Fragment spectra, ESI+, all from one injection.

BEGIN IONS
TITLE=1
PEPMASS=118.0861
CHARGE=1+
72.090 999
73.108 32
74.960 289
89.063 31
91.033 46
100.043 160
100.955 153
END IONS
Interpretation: Tentative composition C5H12NO2+. Much of the strong signal is not assigned to this ion. RT 305 s.

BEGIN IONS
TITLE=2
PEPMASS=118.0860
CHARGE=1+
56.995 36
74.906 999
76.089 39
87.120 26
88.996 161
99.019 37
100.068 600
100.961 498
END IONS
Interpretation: Tentative composition C5H12NO2+. Much of the strong signal is not assigned to this ion. RT 309 s.

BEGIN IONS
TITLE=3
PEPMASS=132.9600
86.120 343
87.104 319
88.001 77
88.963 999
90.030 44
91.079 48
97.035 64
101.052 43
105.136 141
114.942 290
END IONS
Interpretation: Likely inorganic or metal-containing ion. This scan alone may not settle the call. Estimated probability 0.78. RT 307 s.

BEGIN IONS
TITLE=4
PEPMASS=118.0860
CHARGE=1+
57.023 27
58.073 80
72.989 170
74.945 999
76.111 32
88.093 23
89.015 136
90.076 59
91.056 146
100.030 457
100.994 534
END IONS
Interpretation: Tentative composition C5H12NO2+. This scan alone may not settle the call. Much of the strong signal is not assigned to this ion. RT 304 s.

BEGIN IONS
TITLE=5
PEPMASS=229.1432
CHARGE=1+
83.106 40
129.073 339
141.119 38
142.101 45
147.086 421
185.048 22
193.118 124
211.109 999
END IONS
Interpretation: Ion formula C12H21O4+; adduct and structure open. This scan alone may not settle the call. Much of the strong signal is not assigned to this ion. RT 308 s.

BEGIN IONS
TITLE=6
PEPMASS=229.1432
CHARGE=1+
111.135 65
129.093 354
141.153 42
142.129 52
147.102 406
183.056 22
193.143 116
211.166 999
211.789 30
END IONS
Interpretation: Tentative composition C12H21O4+. This scan alone may not settle the call. Much of the strong signal is not assigned to this ion. RT 307 s.

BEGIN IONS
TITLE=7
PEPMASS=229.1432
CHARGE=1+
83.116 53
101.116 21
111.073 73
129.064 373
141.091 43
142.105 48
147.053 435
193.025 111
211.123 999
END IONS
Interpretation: Ion formula C12H21O4+; adduct and structure open. This scan alone may not settle the call. Much of the strong signal is not assigned to this ion. RT 305 s.

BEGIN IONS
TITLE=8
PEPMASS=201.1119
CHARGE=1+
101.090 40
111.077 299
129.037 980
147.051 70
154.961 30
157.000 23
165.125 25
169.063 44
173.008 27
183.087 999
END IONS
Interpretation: Tentative composition C10H17O4+. This scan alone may not settle the call. Much of the strong signal is not assigned to this ion. RT 308 s.

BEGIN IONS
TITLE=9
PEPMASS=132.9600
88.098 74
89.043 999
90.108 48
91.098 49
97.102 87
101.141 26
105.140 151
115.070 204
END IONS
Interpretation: Likely inorganic or metal-containing ion. This scan alone may not settle the call. Estimated probability 0.78. RT 306 s.

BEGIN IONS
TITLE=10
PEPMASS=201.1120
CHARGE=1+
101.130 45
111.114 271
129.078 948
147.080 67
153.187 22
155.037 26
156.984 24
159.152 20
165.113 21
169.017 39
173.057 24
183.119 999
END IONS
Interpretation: Tentative composition C10H17O4+. This scan alone may not settle the call. Much of the strong signal is not assigned to this ion. RT 305 s.

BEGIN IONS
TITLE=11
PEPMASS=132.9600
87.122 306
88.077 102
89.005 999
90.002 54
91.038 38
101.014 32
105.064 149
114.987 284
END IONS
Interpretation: Likely inorganic or metal-containing ion. This scan alone may not settle the call. Estimated probability 0.78. RT 308 s.

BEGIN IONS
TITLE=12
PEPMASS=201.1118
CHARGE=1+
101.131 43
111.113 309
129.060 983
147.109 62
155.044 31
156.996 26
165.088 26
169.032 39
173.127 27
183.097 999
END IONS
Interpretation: Tentative composition C10H17O4+. This scan alone may not settle the call. Much of the strong signal is not assigned to this ion. RT 306 s.

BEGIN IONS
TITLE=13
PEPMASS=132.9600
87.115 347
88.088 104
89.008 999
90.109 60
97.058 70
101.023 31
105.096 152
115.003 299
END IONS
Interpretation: Likely inorganic or metal-containing ion. This scan alone may not settle the call. Estimated probability 0.78. RT 305 s.

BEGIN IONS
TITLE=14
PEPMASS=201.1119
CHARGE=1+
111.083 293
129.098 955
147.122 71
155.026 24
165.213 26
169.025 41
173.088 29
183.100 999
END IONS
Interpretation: Tentative composition C10H17O4+. This scan alone may not settle the call. Much of the strong signal is not assigned to this ion. RT 307 s.

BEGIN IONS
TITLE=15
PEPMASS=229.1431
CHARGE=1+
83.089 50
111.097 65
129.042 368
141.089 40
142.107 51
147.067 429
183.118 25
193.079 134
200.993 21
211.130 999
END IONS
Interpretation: Tentative composition C12H21O4+. This scan alone may not settle the call. RT 306 s.

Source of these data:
Organism or sample type: Homo sapiens
MS platform: LTQ Orbitrap Velos (Thermo Scientific)
Material: maternal plasma
Project: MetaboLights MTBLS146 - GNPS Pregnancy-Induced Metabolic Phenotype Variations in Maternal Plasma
